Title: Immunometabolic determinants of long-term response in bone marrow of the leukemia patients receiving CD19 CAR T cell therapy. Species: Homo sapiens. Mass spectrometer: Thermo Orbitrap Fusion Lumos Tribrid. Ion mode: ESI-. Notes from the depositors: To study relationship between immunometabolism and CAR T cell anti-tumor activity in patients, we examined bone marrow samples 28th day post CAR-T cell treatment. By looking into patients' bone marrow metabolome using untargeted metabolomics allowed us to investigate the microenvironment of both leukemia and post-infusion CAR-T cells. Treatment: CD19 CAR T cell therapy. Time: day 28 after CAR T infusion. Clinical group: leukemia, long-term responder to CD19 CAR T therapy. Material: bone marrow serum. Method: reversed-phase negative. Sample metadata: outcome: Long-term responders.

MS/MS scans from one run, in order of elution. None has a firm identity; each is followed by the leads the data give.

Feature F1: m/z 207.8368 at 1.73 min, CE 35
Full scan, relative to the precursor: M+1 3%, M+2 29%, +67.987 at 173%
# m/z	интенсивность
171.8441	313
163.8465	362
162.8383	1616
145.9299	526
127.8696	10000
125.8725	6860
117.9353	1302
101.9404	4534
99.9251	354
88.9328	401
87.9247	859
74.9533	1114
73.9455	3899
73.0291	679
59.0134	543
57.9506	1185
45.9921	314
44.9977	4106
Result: Likely inorganic or metal-containing ion. Estimated probability 0.80.

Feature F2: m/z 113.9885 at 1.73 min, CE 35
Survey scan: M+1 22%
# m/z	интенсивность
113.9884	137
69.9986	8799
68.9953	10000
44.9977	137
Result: [M-H]- of C2HF3O2, probably Trifluoroacetic acid, O=C(O)C(F)(F)F. The selected precursor is its M+1 isotope peak. Estimated probability 0.71.

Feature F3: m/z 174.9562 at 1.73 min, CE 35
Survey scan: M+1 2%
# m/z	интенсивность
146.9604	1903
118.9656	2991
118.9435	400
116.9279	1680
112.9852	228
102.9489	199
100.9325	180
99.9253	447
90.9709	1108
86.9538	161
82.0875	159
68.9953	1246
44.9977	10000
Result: Likely inorganic or metal-containing ion. Estimated probability 0.80.
